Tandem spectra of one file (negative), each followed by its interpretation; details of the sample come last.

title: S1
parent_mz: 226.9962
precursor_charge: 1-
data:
  - [99.008, 100, "C4H3O3-"]
  - [112.987, 91, "C4HO4-"]
  - [111.008, 47, "C5H3O3-"]
  - [173.008, 31, "C6H5O6-"]
  - [129.018, 26, "C5H5O4-"]
  - [71.013, 19, "C3H3O2-"]
  - [57.033, 14, "C3H5O-"]
  - [85.028, 14, "C4H5O2-"]
  - [226.996, 14, "C6H8ClO7- (precursor)"]
  - [83.013, 12, "C4H3O2-"]
-> C6H8ClO7-; most likely C6H9ClO7 as [M-H]-. No structure assigned. Estimated probability 0.81. tR 5.5 min. CE 30.
Candidates, with the chance of each: 8% O=C1OC(C(O)CO)C2(O)OC12O as [M+Cl]-; 7% 5-[(1S)-1,2-dihydroxyethyl]-4-hydroperoxyoxolane-2,3-dione, O=C1OC(C(O)CO)C(OO)C1=O as [M+Cl]-; 6% 5-[(1S)-1,2-dihydroxyethyl]-3,3-dihydroxyoxolane-2,4-dione, O=C1OC(C(O)CO)C(=O)C1(O)O as [M+Cl]-; 4% O=C(O)C(O)C(O)C(Cl)C(O)C(=O)O as [M-H]- (in silico); 75% none of these

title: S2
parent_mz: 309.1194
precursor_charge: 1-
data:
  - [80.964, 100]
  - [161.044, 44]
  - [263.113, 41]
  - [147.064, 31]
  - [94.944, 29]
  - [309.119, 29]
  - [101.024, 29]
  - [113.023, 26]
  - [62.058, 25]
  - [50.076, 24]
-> Ion formula C12H21O9-; adduct and structure open. This scan alone may not settle the call. tR 5.5 min. CE 30.

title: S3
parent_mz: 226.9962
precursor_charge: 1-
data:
  - [99.008, 100, "C4H3O3-"]
  - [112.987, 86, "C4HO4-"]
  - [111.008, 46, "C5H3O3-"]
  - [173.008, 29, "C6H5O6-"]
  - [129.018, 28, "C5H5O4-"]
  - [71.013, 17, "C3H3O2-"]
  - [57.033, 16, "C3H5O-"]
  - [85.028, 15, "C4H5O2-"]
  - [226.996, 12, "C6H8ClO7- (precursor)"]
  - [83.013, 10, "C4H3O2-"]
-> C6H8ClO7-; most likely C6H9ClO7 as [M-H]-. No structure assigned. Estimated probability 0.81. tR 5.5 min. CE 30.
Candidates, with the chance of each: 8% O=C1OC(C(O)CO)C2(O)OC12O as [M+Cl]-; 7% 5-[(1S)-1,2-dihydroxyethyl]-4-hydroperoxyoxolane-2,3-dione, O=C1OC(C(O)CO)C(OO)C1=O as [M+Cl]-; 6% 5-[(1S)-1,2-dihydroxyethyl]-3,3-dihydroxyoxolane-2,4-dione, O=C1OC(C(O)CO)C(=O)C1(O)O as [M+Cl]-; 4% O=C(O)C(O)C(O)C(Cl)C(O)C(=O)O as [M-H]- (in silico); 75% none of these

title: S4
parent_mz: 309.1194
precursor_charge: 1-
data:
  - [147.065, 100, "C6H11O4-"]
  - [80.964, 53]
  - [263.115, 20]
  - [71.013, 15, "C3H3O2-"]
  - [80.011, 14]
  - [122.021, 14]
  - [152.944, 14]
  - [85.878, 13]
  - [124.023, 13]
-> Tentative composition C12H21O9-. Estimated probability 0.60. tR 5.5 min. CE 30.

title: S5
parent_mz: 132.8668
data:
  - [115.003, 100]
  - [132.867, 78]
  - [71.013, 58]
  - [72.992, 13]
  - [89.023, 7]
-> No confident match or formula. The spectrum may be mixed. tR 5.6 min. CE 30.

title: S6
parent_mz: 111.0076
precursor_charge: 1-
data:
  - [83.013, 100, "C4H3O2-"]
  - [55.018, 25, "C3H3O-"]
  - [111.008, 21, "C5H3O3- (precursor)"]
-> C5H3O3-; most likely C5H4O3 as [M-H]-. No structure assigned. This scan alone may not settle the call. Estimated probability 0.78. tR 5.6 min. CE 30.

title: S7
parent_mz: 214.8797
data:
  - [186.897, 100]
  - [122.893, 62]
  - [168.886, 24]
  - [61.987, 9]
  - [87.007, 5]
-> Reads as inorganic or metal-containing ion. Estimated probability 0.80. tR 5.6 min. CE 30.

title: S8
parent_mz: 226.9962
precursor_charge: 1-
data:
  - [99.008, 100, "C4H3O3-"]
  - [112.987, 75, "C4HO4-"]
  - [111.008, 39, "C5H3O3-"]
  - [173.009, 26, "C6H5O6-"]
  - [129.018, 22, "C5H5O4-"]
  - [71.013, 17, "C3H3O2-"]
  - [57.033, 15, "C3H5O-"]
  - [85.028, 14, "C4H5O2-"]
  - [226.997, 12, "C6H8ClO7- (precursor)"]
  - [142.998, 9, "C5H3O5-"]
-> C6H8ClO7-; most likely C6H9ClO7 as [M-H]-. No structure assigned. Estimated probability 0.81. tR 5.6 min. CE 30.
Candidates, with the chance of each: 8% O=C1OC(C(O)CO)C2(O)OC12O as [M+Cl]-; 7% 5-[(1S)-1,2-dihydroxyethyl]-4-hydroperoxyoxolane-2,3-dione, O=C1OC(C(O)CO)C(OO)C1=O as [M+Cl]-; 6% 5-[(1S)-1,2-dihydroxyethyl]-3,3-dihydroxyoxolane-2,4-dione, O=C1OC(C(O)CO)C(=O)C1(O)O as [M+Cl]-; 4% O=C(O)C(O)C(O)C(Cl)C(O)C(=O)O as [M-H]- (in silico); 75% none of these

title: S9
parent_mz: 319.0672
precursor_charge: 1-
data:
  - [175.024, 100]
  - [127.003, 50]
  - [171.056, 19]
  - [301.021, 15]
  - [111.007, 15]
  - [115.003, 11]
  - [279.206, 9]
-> Fragments with one fitting formula: 115.003 C4H3O4-. Tentative formulas, best first: C13H11N4O6- 0.36. tR 5.6 min. CE 30.

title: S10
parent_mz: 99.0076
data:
  - [71.013, 100, "C3H3O2-"]
  - [99.007, 11, "C4H3O3- (precursor)"]
-> Tentative composition C4H3O3-. Estimated probability 0.88. tR 5.6 min. CE 30.

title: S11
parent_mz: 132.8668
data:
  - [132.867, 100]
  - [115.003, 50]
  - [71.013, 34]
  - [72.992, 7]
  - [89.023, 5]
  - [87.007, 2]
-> No annotation. The spectrum may be mixed. tR 5.6 min. CE 30.

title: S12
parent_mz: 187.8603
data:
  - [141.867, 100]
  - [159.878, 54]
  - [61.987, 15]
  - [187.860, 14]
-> Reads as inorganic or metal-containing ion. Estimated probability 0.80. tR 5.6 min. CE 30.

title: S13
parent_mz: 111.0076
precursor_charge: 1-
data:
  - [83.013, 100, "C4H3O2-"]
  - [55.018, 26, "C3H3O-"]
  - [111.008, 16, "C5H3O3- (precursor)"]
-> C5H3O3-; most likely C5H4O3 as [M-H]-. No structure assigned. This scan alone may not settle the call. Estimated probability 0.78. tR 5.6 min. CE 30.

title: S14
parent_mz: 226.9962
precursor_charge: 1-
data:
  - [99.008, 100, "C4H3O3-"]
  - [112.987, 81, "C4HO4-"]
  - [111.008, 39, "C5H3O3-"]
  - [173.008, 25, "C6H5O6-"]
  - [129.018, 24, "C5H5O4-"]
  - [71.013, 15, "C3H3O2-"]
  - [85.028, 14, "C4H5O2-"]
  - [226.996, 13, "C6H8ClO7- (precursor)"]
  - [57.033, 12, "C3H5O-"]
  - [83.013, 11, "C4H3O2-"]
-> C6H8ClO7-; most likely C6H9ClO7 as [M-H]-. No structure assigned. Estimated probability 0.81. tR 5.7 min. CE 30.
Candidates, with the chance of each: 8% O=C1OC(C(O)CO)C2(O)OC12O as [M+Cl]-; 7% 5-[(1S)-1,2-dihydroxyethyl]-4-hydroperoxyoxolane-2,3-dione, O=C1OC(C(O)CO)C(OO)C1=O as [M+Cl]-; 6% 5-[(1S)-1,2-dihydroxyethyl]-3,3-dihydroxyoxolane-2,4-dione, O=C1OC(C(O)CO)C(=O)C1(O)O as [M+Cl]-; 4% O=C(O)C(O)C(O)C(Cl)C(O)C(=O)O as [M-H]- (in silico); 75% none of these

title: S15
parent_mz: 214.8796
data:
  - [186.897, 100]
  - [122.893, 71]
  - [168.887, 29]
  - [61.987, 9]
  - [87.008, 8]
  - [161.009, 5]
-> Reads as inorganic or metal-containing ion. Estimated probability 0.80. tR 5.7 min. CE 30.

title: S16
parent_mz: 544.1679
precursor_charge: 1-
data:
  - [186.055, 100, "C11H8NO2-"]
  - [161.045, 45, "C6H9O5-"]
  - [439.149, 42]
  - [71.013, 35, "C3H3O2-"]
  - [204.066, 31, "C11H10NO3-"]
  - [101.023, 30, "C4H5O3-"]
  - [188.071, 28, "C11H10NO2-"]
  - [498.162, 26, "C22H28NO12-"]
  - [59.013, 23, "C2H3O2-"]
  - [423.154, 22]
-> Tentative composition C23H30NO14-. Estimated probability 0.56. tR 5.7 min. CE 30.

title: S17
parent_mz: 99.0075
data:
  - [71.013, 100, "C3H3O2-"]
  - [99.008, 11, "C4H3O3- (precursor)"]
-> Ion formula C4H3O3-; adduct and structure open. This scan alone may not settle the call. Estimated probability 0.98. tR 5.7 min. CE 30.

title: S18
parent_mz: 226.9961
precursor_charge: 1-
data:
  - [99.008, 100, "C4H3O3-"]
  - [112.987, 84, "C4HO4-"]
  - [111.008, 48, "C5H3O3-"]
  - [173.008, 30, "C6H5O6-"]
  - [129.018, 26, "C5H5O4-"]
  - [57.033, 15, "C3H5O-"]
  - [71.012, 15, "C3H3O2-"]
  - [226.997, 15, "C6H8ClO7- (precursor)"]
  - [85.028, 14, "C4H5O2-"]
  - [142.998, 11, "C5H3O5-"]
-> C6H8ClO7-; most likely C6H9ClO7 as [M-H]-. No structure assigned. Estimated probability 0.81. tR 5.7 min. CE 30.
Candidates, with the chance of each: 8% O=C1OC(C(O)CO)C2(O)OC12O as [M+Cl]-; 7% 5-[(1S)-1,2-dihydroxyethyl]-4-hydroperoxyoxolane-2,3-dione, O=C1OC(C(O)CO)C(OO)C1=O as [M+Cl]-; 6% 5-[(1S)-1,2-dihydroxyethyl]-3,3-dihydroxyoxolane-2,4-dione, O=C1OC(C(O)CO)C(=O)C1(O)O as [M+Cl]-; 4% O=C(O)C(O)C(O)C(Cl)C(O)C(=O)O as [M-H]- (in silico); 75% none of these

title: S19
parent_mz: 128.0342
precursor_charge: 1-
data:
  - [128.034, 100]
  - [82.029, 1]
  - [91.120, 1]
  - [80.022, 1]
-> Tentative composition C5H6NO3-. tR 5.7 min. CE 30.

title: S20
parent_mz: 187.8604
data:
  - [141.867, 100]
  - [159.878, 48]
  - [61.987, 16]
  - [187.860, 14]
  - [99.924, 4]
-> Reads as inorganic or metal-containing ion. Estimated probability 0.80. tR 5.8 min. CE 30.

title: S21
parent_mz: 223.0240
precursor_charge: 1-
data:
  - [164.047, 100]
  - [149.023, 62, "C8H5O3-"]
  - [135.044, 53, "C8H7O2-"]
  - [223.024, 53, "C10H7O6- (precursor)"]
  - [179.035, 9, "C9H7O4-"]
  - [208.038, 8]
  - [147.044, 6]
-> C10H7O6-; most likely C10H8O6 as [M-H]-. No structure assigned. Estimated probability 0.96. tR 5.8 min. CE 30.

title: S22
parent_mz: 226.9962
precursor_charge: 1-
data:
  - [99.008, 100, "C4H3O3-"]
  - [112.987, 87, "C4HO4-"]
  - [111.008, 45, "C5H3O3-"]
  - [173.008, 28, "C6H5O6-"]
  - [129.018, 27, "C5H5O4-"]
  - [71.013, 16, "C3H3O2-"]
  - [57.033, 15, "C3H5O-"]
  - [85.028, 15, "C4H5O2-"]
  - [226.996, 14, "C6H8ClO7- (precursor)"]
  - [142.998, 11, "C5H3O5-"]
-> C6H8ClO7-; most likely C6H9ClO7 as [M-H]-. No structure assigned. Estimated probability 0.81. tR 5.8 min. CE 30.
Candidates, with the chance of each: 8% O=C1OC(C(O)CO)C2(O)OC12O as [M+Cl]-; 7% 5-[(1S)-1,2-dihydroxyethyl]-4-hydroperoxyoxolane-2,3-dione, O=C1OC(C(O)CO)C(OO)C1=O as [M+Cl]-; 6% 5-[(1S)-1,2-dihydroxyethyl]-3,3-dihydroxyoxolane-2,4-dione, O=C1OC(C(O)CO)C(=O)C1(O)O as [M+Cl]-; 4% O=C(O)C(O)C(O)C(Cl)C(O)C(=O)O as [M-H]- (in silico); 75% none of these

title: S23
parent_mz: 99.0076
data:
  - [71.013, 100, "C3H3O2-"]
  - [99.008, 13, "C4H3O3- (precursor)"]
-> Ion formula C4H3O3-; adduct and structure open. This scan alone may not settle the call. Estimated probability 0.98. tR 5.8 min. CE 30.

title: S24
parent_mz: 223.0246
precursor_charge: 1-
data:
  - [164.047, 100]
  - [223.025, 64, "C10H7O6- (precursor)"]
  - [135.044, 64, "C8H7O2-"]
  - [149.023, 60, "C8H5O3-"]
  - [179.034, 11, "C9H7O4-"]
  - [208.037, 11]
  - [147.044, 5]
-> C10H7O6-; most likely C10H8O6 as [M-H]-. No structure assigned. Estimated probability 0.96. tR 5.8 min. CE 30.

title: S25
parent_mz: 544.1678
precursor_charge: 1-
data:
  - [186.056, 100, "C11H8NO2-"]
  - [448.125, 62, "C21H22NO10-"]
  - [498.163, 55]
  - [59.013, 51, "C2H3O2-"]
  - [71.012, 42, "C3H3O2-"]
  - [89.023, 42, "C3H5O3-"]
  - [226.050, 40, "C13H8NO3-"]
  - [101.995, 32]
  - [101.023, 31, "C4H5O3-"]
  - [337.079, 28]
-> Tentative composition C23H30NO14-. Estimated probability 0.56. tR 5.8 min. CE 30.

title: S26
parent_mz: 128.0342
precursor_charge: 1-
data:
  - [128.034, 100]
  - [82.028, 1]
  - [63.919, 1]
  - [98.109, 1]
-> Tentative composition C5H6NO3-. tR 5.8 min. CE 30.

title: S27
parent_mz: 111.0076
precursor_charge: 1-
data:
  - [83.013, 100, "C4H3O2-"]
  - [55.018, 27, "C3H3O-"]
  - [111.008, 20, "C5H3O3- (precursor)"]
-> Tentative composition C5H3O3-. Estimated probability 0.52. tR 5.8 min. CE 30.
Candidates for C5H4O3 [M-H]-, with the chance of each: 26% 3-hydroxy-2H-pyran-2-one, O=c1occcc1O; 74% none of these

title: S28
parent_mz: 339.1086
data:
  - [223.061, 100, "C11H11O5-"]
  - [133.013, 78, "C4H5O5-"]
  - [164.047, 70]
  - [179.107, 25, "C11H15O2-"]
  - [115.003, 24, "C4H3O4-"]
  - [71.013, 21, "C3H3O2-"]
  - [149.023, 17, "C8H5O3-"]
  - [223.096, 9, "C12H15O4-"]
  - [179.071, 7, "C10H11O3-"]
  - [135.117, 4, "C10H15-"]
-> C16H19O8-; most likely C16H20O8 as [M-H]-. No structure assigned. Estimated probability 0.85. The spectrum may be mixed. tR 5.9 min. CE 30.

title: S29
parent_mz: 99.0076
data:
  - [71.013, 100, "C3H3O2-"]
  - [99.007, 9, "C4H3O3- (precursor)"]
-> Ion formula C4H3O3-; adduct and structure open. This scan alone may not settle the call. Estimated probability 0.98. tR 5.9 min. CE 30.

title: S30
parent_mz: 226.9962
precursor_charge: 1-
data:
  - [99.008, 100, "C4H3O3-"]
  - [112.987, 79, "C4HO4-"]
  - [111.008, 39, "C5H3O3-"]
  - [173.008, 30, "C6H5O6-"]
  - [129.018, 26, "C5H5O4-"]
  - [71.013, 15, "C3H3O2-"]
  - [57.033, 15, "C3H5O-"]
  - [85.028, 14, "C4H5O2-"]
  - [226.996, 12, "C6H8ClO7- (precursor)"]
  - [83.013, 11, "C4H3O2-"]
-> C6H8ClO7-; most likely C6H9ClO7 as [M-H]-. No structure assigned. Estimated probability 0.81. tR 5.9 min. CE 30.
Candidates, with the chance of each: 8% O=C1OC(C(O)CO)C2(O)OC12O as [M+Cl]-; 7% 5-[(1S)-1,2-dihydroxyethyl]-4-hydroperoxyoxolane-2,3-dione, O=C1OC(C(O)CO)C(OO)C1=O as [M+Cl]-; 6% 5-[(1S)-1,2-dihydroxyethyl]-3,3-dihydroxyoxolane-2,4-dione, O=C1OC(C(O)CO)C(=O)C1(O)O as [M+Cl]-; 4% O=C(O)C(O)C(O)C(Cl)C(O)C(=O)O as [M-H]- (in silico); 75% none of these

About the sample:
Organism: Arabidopsis thaliana
Instrument: Thermo Q Exactive HF hybrid Orbitrap
Sample: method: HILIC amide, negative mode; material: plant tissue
Dataset: Arabidopsis Nit1 knockout metabolomics
Accession: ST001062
